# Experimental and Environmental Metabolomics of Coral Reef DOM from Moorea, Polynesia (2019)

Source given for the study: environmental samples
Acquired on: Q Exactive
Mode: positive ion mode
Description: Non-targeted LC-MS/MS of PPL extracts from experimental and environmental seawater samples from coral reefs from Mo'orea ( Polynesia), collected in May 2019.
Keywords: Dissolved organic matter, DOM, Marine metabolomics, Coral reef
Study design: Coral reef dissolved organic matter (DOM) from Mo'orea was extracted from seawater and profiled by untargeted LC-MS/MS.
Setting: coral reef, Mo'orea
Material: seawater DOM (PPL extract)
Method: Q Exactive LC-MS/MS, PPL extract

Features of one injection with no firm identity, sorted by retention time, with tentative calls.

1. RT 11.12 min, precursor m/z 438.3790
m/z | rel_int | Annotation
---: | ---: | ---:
85.101 | 5 | C6H13+
89.060 | 100 | 
133.086 | 71 | 
151.097 | 6 | C6H15O4+
177.112 | 11 | 
195.123 | 5 | C8H19O5+
239.149 | 75 | C10H23O6+
-> Ion C23H52NO6+, likely [M+NH4]+ of C23H48O6; structure open. Likely class: Organooxygen compounds.
Structure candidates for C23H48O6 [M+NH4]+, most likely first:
2-[2-[2-[2-(2-tridecoxyethoxy)ethoxy]ethoxy]ethoxy]ethanol, CCCCCCCCCCCCCOCCOCCOCCOCCOCCO (0.20)
CCCCCCCCCCCC(C)OCCOCCOCCOCCOCCO (in silico) (0.11)
not listed (0.69)

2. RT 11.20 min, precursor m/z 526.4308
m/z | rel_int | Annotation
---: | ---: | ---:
89.060 | 100 | 
95.086 | 9 | C7H11+
107.085 | 13 | C8H11+
121.101 | 10 | C9H13+
133.086 | 65 | 
149.096 | 11 | C10H13O+
167.107 | 10 | C10H15O2+
177.113 | 15 | 
229.179 | 10 | C13H25O3+
327.202 | 28 | C14H31O8+
-> Ion C27H60NO8+, likely [M+NH4]+ of C27H56O8; structure open. Likely class: Organooxygen compounds. This scan alone may not settle the call.
Structure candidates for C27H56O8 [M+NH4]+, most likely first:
CCCCCCCCCCOCCOCCOCCOCCOCCOCCOCCOC(C)C (0.10)
not listed (0.90)

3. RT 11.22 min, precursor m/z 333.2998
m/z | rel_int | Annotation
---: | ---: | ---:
85.101 | 44 | C6H13+
89.060 | 100 | 
107.070 | 5 | C4H11O3+
133.086 | 17 | 
151.097 | 31 | C6H15O4+
-> [M+H]+ of C19H40O4; a weak lead is 2-[2-(2-tridecoxyethoxy)ethoxy]ethanol, CCCCCCCCCCCCCOCCOCCOCCO or something close to it. Likely class: Organooxygen compounds.
Structure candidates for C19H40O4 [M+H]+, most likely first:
2-[2-(2-tridecoxyethoxy)ethoxy]ethanol, CCCCCCCCCCCCCOCCOCCOCCO (0.61)
2-[2-[2-(11-methyldodecoxy)ethoxy]ethoxy]ethanol, CC(C)CCCCCCCCCCOCCOCCOCCO (0.04)
not listed (0.35)

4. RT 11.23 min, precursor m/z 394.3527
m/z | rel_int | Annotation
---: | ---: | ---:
84.081 | 7 | 
89.060 | 16 | 
112.076 | 100 | 
130.086 | 80 | 
133.086 | 7 | 
195.123 | 11 | C8H19O5+
377.326 | 4 | C21H45O5+
-> Ion formula probably C21H48NO5+.

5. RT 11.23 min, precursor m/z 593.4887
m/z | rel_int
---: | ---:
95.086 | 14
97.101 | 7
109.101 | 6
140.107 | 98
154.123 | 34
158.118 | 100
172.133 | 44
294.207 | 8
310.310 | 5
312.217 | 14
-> Ranked ion formulas (unconfirmed): C35H65N2O5+ (100% of fragment height). Assuming C35H65N2O5+: main product ions: 312.217 C17H30NO4+, 310.310 C20H40NO+, 294.207 C17H28NO3+, 172.133 C9H18NO2+, 158.118 C8H16NO2+, 154.123 C9H16NO+, 140.107 C8H14NO+, 109.101 C8H13+, 97.101 C7H13+, 95.086 C7H11+.

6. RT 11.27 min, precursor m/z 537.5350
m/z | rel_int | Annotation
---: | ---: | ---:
91.057 | 18 | 
223.064 | 13 | 
225.043 | 8 | 
281.295 | 33 | C18H37N2+
282.279 | 100 | C18H36NO+
285.010 | 17 | 
299.062 | 9 | 
299.306 | 23 | C18H39N2O+
355.070 | 26 | 
537.534 | 7 | C34H69N2O2+ precursor
-> [M+H]+ of C34H68N2O2; a weak lead is N-[2-(hexadecanoylamino)ethyl]hexadecanamide, CCCCCCCCCCCCCCCC(=O)NCCNC(=O)CCCCCCCCCCCCCCC or something close to it. Likely class: Fatty Acyls.
Structure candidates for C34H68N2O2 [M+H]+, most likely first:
N-[2-(hexadecanoylamino)ethyl]hexadecanamide, CCCCCCCCCCCCCCCC(=O)NCCNC(=O)CCCCCCCCCCCCCCC (0.57)
not listed (0.43)

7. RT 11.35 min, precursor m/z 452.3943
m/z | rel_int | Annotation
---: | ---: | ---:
89.060 | 100 | 
133.086 | 77 | 
151.097 | 8 | C6H15O4+
177.112 | 12 | 
195.123 | 6 | C8H19O5+
239.149 | 94 | C10H23O6+
-> [M+NH4]+ of C24H50O6; probably CCCCCCCCCCCCCCOCCOCCOCCOCCOCCO or a near isomer. Likely class: Organooxygen compounds.
Structure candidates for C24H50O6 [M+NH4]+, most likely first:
CCCCCCCCCCCCCCOCCOCCOCCOCCOCCO (0.75)
not listed (0.25)

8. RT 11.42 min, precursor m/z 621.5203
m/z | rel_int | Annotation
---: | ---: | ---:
140.107 | 6 | C8H14NO+
154.123 | 15 | C9H16NO+
158.118 | 6 | C8H16NO2+
168.138 | 73 | C10H18NO+
172.133 | 18 | C9H18NO2+
186.149 | 100 | C10H20NO2+
200.165 | 7 | C11H22NO2+
322.238 | 20 | C19H32NO3+
340.249 | 9 | C19H34NO4+
432.384 | 8 | C28H50NO2+
-> Ion formula probably C37H69N2O5+.

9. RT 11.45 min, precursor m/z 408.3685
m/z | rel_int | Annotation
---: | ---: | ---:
85.101 | 12 | C6H13+
89.060 | 100 | 
107.070 | 6 | C4H11O3+
126.091 | 5 | 
127.075 | 5 | C7H11O2+
133.086 | 45 | 
151.097 | 7 | C6H15O4+
177.112 | 9 | 
195.123 | 48 | C8H19O5+
391.342 | 32 | C22H47O5+
-> [M+NH4]+ of C22H46O5; a weak lead is 2-[2-[2-(2-tetradecoxyethoxy)ethoxy]ethoxy]ethanol, CCCCCCCCCCCCCCOCCOCCOCCOCCO or something close to it. Likely class: Organooxygen compounds.
Structure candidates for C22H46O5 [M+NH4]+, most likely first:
2-[2-[2-(2-tetradecoxyethoxy)ethoxy]ethoxy]ethanol, CCCCCCCCCCCCCCOCCOCCOCCOCCO (0.69)
not listed (0.31)

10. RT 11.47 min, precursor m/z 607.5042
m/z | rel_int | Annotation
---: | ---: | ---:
95.086 | 4 | C7H11+
109.101 | 8 | C8H13+
154.123 | 56 | C9H16NO+
172.133 | 100 | C9H18NO2+
241.159 | 5 | C17H21O+
259.169 | 12 | C17H23O2+
276.196 | 15 | C17H26NO2+
277.180 | 5 | C17H25O3+
418.368 | 6 | C27H48NO2+
436.378 | 4 | C27H50NO3+
-> Ion formula probably C36H67N2O5+.

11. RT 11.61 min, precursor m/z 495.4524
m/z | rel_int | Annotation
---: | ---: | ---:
93.070 | 71 | C7H9+
107.085 | 70 | C8H11+
114.091 | 25 | C6H12NO+
123.117 | 25 | C9H15+
133.101 | 95 | C10H13+
151.112 | 100 | C10H15O+
169.122 | 52 | C10H17O2+
182.154 | 51 | C11H20NO+
199.181 | 26 | C11H23N2O+
282.279 | 20 | C18H36NO+
-> Ion formula probably C30H59N2O3+. This ion alone may not settle the call.

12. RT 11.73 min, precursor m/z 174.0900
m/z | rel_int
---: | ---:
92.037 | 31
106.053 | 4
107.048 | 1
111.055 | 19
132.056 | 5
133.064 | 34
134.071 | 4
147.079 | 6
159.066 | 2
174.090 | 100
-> Losses from the precursor: HCN to 147.079. By mass alone: 159.066 C8H7N4+, 134.071 C7H8N3+, 132.056 C7H6N3+.

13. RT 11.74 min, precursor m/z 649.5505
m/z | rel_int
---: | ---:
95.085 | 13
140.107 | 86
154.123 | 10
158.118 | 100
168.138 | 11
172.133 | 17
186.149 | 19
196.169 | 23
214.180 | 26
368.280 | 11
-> Ranked ion formulas (unconfirmed): C39H73N2O5+ (95% of fragment height). By mass alone: 172.133 C9H18NO2+, 168.138 C10H18NO+, 158.118 C8H16NO2+, 154.123 C9H16NO+, 140.107 C8H14NO+, 95.085 C7H11+.

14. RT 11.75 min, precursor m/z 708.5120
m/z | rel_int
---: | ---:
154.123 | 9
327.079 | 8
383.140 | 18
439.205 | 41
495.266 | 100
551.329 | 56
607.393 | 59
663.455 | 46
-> Likely siloxane background ion. This scan alone may not settle the call.

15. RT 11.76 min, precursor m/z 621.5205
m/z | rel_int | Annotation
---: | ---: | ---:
109.101 | 7 | C8H13+
154.123 | 49 | C9H16NO+
172.133 | 12 | C9H18NO2+
186.149 | 100 | C10H20NO2+
340.248 | 9 | C19H34NO4+
450.395 | 5 | C28H52NO3+
-> Ion formula probably C37H69N2O5+.

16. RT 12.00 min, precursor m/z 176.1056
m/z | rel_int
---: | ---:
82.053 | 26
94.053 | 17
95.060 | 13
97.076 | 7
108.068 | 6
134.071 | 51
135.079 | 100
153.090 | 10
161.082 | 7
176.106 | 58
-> By mass alone: 161.082 C8H9N4+, 134.071 C7H8N3+.

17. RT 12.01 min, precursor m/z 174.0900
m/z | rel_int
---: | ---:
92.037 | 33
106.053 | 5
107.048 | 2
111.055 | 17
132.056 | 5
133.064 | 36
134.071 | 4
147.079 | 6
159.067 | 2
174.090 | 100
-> Losses from the precursor: HCN to 147.079. By mass alone: 134.071 C7H8N3+, 132.056 C7H6N3+.

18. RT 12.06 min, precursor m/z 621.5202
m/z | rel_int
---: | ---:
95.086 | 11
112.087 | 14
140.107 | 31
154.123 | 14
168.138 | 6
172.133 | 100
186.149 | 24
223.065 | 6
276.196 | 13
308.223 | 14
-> Ranked ion formulas (unconfirmed): C37H69N2O5+ (81% of fragment height). Assuming C37H69N2O5+: peaks explained: 308.223 C18H30NO3+, 276.196 C17H26NO2+, 186.149 C10H20NO2+, 172.133 C9H18NO2+, 168.138 C10H18NO+, 154.123 C9H16NO+, 140.107 C8H14NO+, 95.086 C7H11+.

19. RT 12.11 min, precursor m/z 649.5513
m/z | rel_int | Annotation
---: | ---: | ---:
95.086 | 18 | C7H11+
140.107 | 76 | C8H14NO+
154.123 | 25 | C9H16NO+
158.118 | 100 | C8H16NO2+
172.133 | 47 | C9H18NO2+
182.154 | 46 | C11H20NO+
200.165 | 16 | C11H22NO2+
214.180 | 81 | C12H24NO2+
318.243 | 35 | C20H32NO2+
336.253 | 40 | C20H34NO3+
-> Ion formula probably C39H73N2O5+.

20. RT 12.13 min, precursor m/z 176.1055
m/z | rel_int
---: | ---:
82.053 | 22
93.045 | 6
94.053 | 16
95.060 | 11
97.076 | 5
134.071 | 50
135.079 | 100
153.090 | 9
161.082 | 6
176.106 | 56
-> By mass alone: 161.082 C8H9N4+, 134.071 C7H8N3+.

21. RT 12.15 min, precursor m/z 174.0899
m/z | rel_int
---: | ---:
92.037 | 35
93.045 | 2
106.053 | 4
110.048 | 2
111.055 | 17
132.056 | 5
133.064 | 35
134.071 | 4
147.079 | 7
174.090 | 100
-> Losses from the precursor: HCN to 147.079. By mass alone: 134.071 C7H8N3+, 132.056 C7H6N3+.

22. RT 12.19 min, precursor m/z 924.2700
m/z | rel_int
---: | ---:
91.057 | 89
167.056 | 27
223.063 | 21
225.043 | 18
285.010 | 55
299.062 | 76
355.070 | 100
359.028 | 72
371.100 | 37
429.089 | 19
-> Likely siloxane background ion.

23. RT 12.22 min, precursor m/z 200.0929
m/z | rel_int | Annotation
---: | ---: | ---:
109.040 | 38 | 
118.040 | 69 | C6H4N3+
132.056 | 17 | C7H6N3+
133.063 | 25 | C7H7N3+•
136.051 | 100 | 
159.067 | 75 | C8H7N4+
160.074 | 96 | C8H8N4+•
173.082 | 12 | C9H9N4+
177.078 | 7 | 
200.093 | 80 | C10H10N5+ precursor
-> Ion formula C10H10N5+; adduct and structure open.

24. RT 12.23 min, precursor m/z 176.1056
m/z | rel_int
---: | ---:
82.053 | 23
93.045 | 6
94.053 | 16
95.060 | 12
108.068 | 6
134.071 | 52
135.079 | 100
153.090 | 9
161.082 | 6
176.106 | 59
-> By mass alone: 161.082 C8H9N4+, 134.071 C7H8N3+.

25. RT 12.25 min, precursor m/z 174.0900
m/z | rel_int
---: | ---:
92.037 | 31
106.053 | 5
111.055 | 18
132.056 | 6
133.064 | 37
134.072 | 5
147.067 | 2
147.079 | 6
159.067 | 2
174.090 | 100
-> Losses from the precursor: HCN to 147.079. By mass alone: 147.067 C7H7N4+, 134.072 C7H8N3+, 132.056 C7H6N3+.

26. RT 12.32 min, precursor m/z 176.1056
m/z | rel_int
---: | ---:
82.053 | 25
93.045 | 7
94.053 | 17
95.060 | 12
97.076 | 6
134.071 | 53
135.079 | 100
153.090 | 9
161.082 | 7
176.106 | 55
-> By mass alone: 161.082 C8H9N4+, 134.071 C7H8N3+.

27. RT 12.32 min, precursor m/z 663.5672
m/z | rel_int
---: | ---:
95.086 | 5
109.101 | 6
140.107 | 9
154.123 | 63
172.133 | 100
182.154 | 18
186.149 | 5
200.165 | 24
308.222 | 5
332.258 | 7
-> Ranked ion formulas (unconfirmed): C40H75N2O5+ (97% of fragment height). Assuming C40H75N2O5+: peaks explained: 332.258 C21H34NO2+, 308.222 C18H30NO3+, 200.165 C11H22NO2+, 186.149 C10H20NO2+, 182.154 C11H20NO+, 172.133 C9H18NO2+, 154.123 C9H16NO+, 140.107 C8H14NO+, 109.101 C8H13+, 95.086 C7H11+.

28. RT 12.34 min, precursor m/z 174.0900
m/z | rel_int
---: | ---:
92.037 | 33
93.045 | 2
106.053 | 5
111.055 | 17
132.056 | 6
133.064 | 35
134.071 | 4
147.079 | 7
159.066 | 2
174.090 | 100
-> Losses from the precursor: HCN to 147.079. By mass alone: 159.066 C8H7N4+, 134.071 C7H8N3+, 132.056 C7H6N3+.

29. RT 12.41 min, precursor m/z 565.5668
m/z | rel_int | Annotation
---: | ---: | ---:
281.295 | 30 | C18H37N2+
282.279 | 100 | C18H36NO+
299.306 | 19 | C18H39N2O+
309.327 | 28 | C20H41N2+
310.311 | 94 | C20H40NO+
327.337 | 17 | C20H43N2O+
565.566 | 11 | C36H73N2O2+ precursor
-> [M+H]+ of C36H72N2O2; probably N-[2-(hexadecanoylamino)ethyl]octadecanamide, CCCCCCCCCCCCCCCCCC(=O)NCCNC(=O)CCCCCCCCCCCCCCC or a near isomer. Likely class: Fatty Acyls.
Structure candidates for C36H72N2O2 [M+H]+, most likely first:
N-[2-(hexadecanoylamino)ethyl]octadecanamide, CCCCCCCCCCCCCCCCCC(=O)NCCNC(=O)CCCCCCCCCCCCCCC (0.73)
not listed (0.27)

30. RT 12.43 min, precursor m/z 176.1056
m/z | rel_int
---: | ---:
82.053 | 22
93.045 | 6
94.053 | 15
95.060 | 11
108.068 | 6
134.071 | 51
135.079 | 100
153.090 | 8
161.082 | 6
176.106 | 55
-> By mass alone: 161.082 C8H9N4+, 134.071 C7H8N3+.

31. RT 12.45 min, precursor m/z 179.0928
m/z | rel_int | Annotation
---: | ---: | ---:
81.045 | 9 | C4H5N2+
95.060 | 27 | C5H7N2+
97.076 | 10 | C5H9N2+
110.071 | 8 | C5H8N3+
122.071 | 8 | C6H8N3+
136.087 | 10 | C7H10N3+
137.082 | 100 | C6H9N4+
138.103 | 19 | 
162.103 | 17 | 
179.093 | 26 | C8H11N4O+ precursor
-> Ion C8H11N4O+, likely [M+H]+ of C8H10N4O; structure open.

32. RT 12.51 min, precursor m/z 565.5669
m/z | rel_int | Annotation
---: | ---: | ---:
281.295 | 31 | C18H37N2+
282.279 | 100 | C18H36NO+
299.306 | 20 | C18H39N2O+
309.327 | 29 | C20H41N2+
310.311 | 99 | C20H40NO+
327.337 | 20 | C20H43N2O+
565.566 | 13 | C36H73N2O2+ precursor
-> [M+H]+ of C36H72N2O2; probably N-[2-(hexadecanoylamino)ethyl]octadecanamide, CCCCCCCCCCCCCCCCCC(=O)NCCNC(=O)CCCCCCCCCCCCCCC or a near isomer. Likely class: Fatty Acyls.
Structure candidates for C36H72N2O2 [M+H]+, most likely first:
N-[2-(hexadecanoylamino)ethyl]octadecanamide, CCCCCCCCCCCCCCCCCC(=O)NCCNC(=O)CCCCCCCCCCCCCCC (0.73)
not listed (0.27)

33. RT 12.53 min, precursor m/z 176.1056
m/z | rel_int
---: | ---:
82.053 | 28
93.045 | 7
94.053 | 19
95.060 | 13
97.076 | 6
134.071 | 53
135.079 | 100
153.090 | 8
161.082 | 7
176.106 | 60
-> By mass alone: 161.082 C8H9N4+, 134.071 C7H8N3+.

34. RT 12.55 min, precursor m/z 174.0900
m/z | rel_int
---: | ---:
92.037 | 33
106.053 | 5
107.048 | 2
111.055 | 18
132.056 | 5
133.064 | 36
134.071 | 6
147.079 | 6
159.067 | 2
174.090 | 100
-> Losses from the precursor: HCN to 147.079. By mass alone: 134.071 C7H8N3+, 132.056 C7H6N3+.
